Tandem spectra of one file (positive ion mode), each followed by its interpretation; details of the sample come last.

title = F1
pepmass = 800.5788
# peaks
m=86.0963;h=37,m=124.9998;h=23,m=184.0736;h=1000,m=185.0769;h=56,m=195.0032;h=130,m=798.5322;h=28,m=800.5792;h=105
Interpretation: Ion formula probably C44H83NO9P+. Class: Glycerophospholipids. RT 22.0 min.
Assigned peaks: 184.0736: C5H15NO4P+; 800.5792: C44H83NO9P+ (precursor)

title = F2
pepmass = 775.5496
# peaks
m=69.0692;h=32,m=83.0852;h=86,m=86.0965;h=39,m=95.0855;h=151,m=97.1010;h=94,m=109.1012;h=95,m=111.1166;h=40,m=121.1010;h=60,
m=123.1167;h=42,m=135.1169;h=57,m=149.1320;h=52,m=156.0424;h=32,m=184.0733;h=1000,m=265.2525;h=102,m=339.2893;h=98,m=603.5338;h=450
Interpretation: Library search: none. No formula scored well. Fragments with one fitting formula: 149.1320 C11H17+, 135.1169 C10H15+, 121.1010 C9H13+, 109.1012 C8H13+, 97.1010 C7H13+, 95.0855 C7H11+, 83.0852 C6H11+. RT 22.1 min.

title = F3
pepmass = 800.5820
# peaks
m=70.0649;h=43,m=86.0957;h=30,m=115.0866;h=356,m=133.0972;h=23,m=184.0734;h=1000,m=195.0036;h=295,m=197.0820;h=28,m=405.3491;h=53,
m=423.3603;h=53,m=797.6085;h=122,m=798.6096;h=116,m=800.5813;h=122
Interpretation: Ion formula probably C44H83NO9P+. RT 21.1 min.
Assigned peaks: 70.0649: C4H8N+; 184.0734: C5H15NO4P+; 405.3491: C23H50O3P+; 800.5813: C44H83NO9P+ (precursor)

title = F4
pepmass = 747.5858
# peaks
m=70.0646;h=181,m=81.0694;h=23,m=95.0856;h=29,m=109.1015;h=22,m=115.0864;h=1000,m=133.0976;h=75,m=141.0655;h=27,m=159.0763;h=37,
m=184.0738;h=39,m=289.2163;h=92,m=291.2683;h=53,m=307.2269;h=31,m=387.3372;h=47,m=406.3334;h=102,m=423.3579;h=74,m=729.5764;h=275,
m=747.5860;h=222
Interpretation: Ion formula probably C44H79N2O7+. RT 21.3 min.
Assigned peaks: 70.0646: C4H8N+; 115.0864: C5H11N2O+; 133.0976: C5H13N2O2+; 289.2163: C19H29O2+; 291.2683: C20H35O+; 387.3372: C25H43N2O+; 406.3334: C25H44NO3+; 423.3579: C25H47N2O3+; 729.5764: C44H77N2O6+ (loss of H2O); 747.5860: C44H79N2O7+ (precursor)

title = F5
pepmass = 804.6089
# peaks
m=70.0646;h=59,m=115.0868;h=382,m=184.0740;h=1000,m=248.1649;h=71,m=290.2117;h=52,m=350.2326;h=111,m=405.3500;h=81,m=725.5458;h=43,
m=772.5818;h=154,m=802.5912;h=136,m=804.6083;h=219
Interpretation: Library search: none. No formula scored well. Neutral losses: CH4O to 772.5818. Fragments with one fitting formula: 115.0868 C5H11N2O+, 70.0646 C4H8N+. RT 21.2 min.

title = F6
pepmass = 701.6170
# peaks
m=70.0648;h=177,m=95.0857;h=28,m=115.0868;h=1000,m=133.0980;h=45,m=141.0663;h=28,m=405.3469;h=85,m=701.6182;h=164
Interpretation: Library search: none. Tentative formulas, best first: C44H81N2O4+ 0.18. Fragments with one fitting formula: 115.0868 C5H11N2O+, 70.0648 C4H8N+. RT 23.1 min.

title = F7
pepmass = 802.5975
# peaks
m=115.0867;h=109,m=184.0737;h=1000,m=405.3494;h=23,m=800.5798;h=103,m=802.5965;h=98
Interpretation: Likely formula C44H84NO9P ([M+H]+, ion C44H85NO9P+). Class: Glycerophospholipids. RT 21.1 min.
Assigned peaks: 184.0737: C5H15NO4P+; 802.5965: C44H85NO9P+ (precursor)

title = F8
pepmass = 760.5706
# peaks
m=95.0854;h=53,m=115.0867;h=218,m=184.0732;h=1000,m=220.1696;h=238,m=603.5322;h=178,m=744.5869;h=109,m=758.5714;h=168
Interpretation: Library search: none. No formula scored well. Fragments with one fitting formula: 115.0867 C5H11N2O+, 95.0854 C7H11+. RT 21.6 min.

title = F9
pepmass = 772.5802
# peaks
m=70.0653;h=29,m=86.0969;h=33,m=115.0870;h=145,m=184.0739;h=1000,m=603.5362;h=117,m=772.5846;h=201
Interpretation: Likely formula C43H82NO8P ([M+H]+, ion C43H83NO8P+). Class: Glycerophospholipids. This scan alone may not settle the call. RT 23.4 min.
Assigned peaks: 184.0739: C5H15NO4P+; 603.5362: C39H71O4+; 772.5846: C43H83NO8P+ (precursor)

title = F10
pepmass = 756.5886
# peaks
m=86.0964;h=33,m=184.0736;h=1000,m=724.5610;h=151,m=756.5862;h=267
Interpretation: Ion formula probably C43H83NO7P+. Class: Glycerophospholipids. RT 23.6 min.
Assigned peaks: 184.0736: C5H15NO4P+; 724.5610: C42H79NO6P+ (loss of CH4O); 756.5862: C43H83NO7P+ (precursor)

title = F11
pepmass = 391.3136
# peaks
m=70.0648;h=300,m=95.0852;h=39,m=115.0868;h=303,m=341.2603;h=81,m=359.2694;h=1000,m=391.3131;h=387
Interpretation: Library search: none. No formula scored well. Fragments with one fitting formula: 115.0868 C5H11N2O+, 70.0648 C4H8N+. RT 22.5 min.

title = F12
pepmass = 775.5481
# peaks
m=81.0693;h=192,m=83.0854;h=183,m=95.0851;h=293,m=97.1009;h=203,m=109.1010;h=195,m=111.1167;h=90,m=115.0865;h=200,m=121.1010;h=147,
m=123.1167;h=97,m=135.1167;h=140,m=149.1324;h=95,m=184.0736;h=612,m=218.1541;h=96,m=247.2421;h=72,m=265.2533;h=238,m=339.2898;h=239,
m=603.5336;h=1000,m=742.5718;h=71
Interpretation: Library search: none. No formula scored well. Fragments with one fitting formula: 149.1324 C11H17+, 135.1167 C10H15+, 123.1167 C9H15+, 121.1010 C9H13+, 115.0865 C5H11N2O+, 111.1167 C8H15+, 109.1010 C8H13+, 97.1009 C7H13+, 95.0851 C7H11+, 83.0854 C6H11+, 81.0693 C6H9+. RT 21.6 min.

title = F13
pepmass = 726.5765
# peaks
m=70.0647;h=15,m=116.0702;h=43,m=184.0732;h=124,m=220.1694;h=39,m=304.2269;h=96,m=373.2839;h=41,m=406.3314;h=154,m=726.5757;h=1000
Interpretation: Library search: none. Tentative formulas, best first: C42H81NO6P+ 0.34. Fragments with one fitting formula: 116.0702 C5H10NO2+, 70.0647 C4H8N+. RT 22.8 min.

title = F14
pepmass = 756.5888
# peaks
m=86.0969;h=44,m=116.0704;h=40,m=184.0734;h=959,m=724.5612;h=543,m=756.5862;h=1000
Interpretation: Ion formula probably C43H83NO7P+. Class: Glycerophospholipids. RT 22.1 min.
Assigned peaks: 86.0969: C5H12N+; 116.0704: C5H10NO2+; 184.0734: C5H15NO4P+; 724.5612: C42H79NO6P+ (loss of CH4O); 756.5862: C43H83NO7P+ (precursor)

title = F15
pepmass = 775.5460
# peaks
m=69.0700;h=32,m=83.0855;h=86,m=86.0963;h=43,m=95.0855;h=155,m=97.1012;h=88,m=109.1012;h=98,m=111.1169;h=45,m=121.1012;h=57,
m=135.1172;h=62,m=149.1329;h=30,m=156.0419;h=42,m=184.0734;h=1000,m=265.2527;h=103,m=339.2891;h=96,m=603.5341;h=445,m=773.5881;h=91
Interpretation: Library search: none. No formula scored well. Fragments with one fitting formula: 135.1172 C10H15+, 121.1012 C9H13+, 109.1012 C8H13+, 97.1012 C7H13+, 95.0855 C7H11+, 83.0855 C6H11+. RT 22.5 min.

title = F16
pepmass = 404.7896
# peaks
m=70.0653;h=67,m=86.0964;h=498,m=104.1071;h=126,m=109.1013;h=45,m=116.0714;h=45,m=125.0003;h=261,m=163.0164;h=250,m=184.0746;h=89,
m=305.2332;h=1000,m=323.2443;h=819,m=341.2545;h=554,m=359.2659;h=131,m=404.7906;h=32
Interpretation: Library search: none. No formula scored well. Fragments with one fitting formula: 104.1071 C5H14NO+, 86.0964 C5H12N+, 70.0653 C4H8N+. RT 23.8 min.

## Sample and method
Sample origin: Thalassobius
Acquired on: impact II
Preparation in this study: Cultures on agar or in broth extracted with 2:2:1 MeOH:EtOAc:H2O, wet or lyophilized; LC-MS/MS on a Bruker impact II QTOF.
Strain: Cn-5-15
Medium: agar
Extract: Lyophilized
Project: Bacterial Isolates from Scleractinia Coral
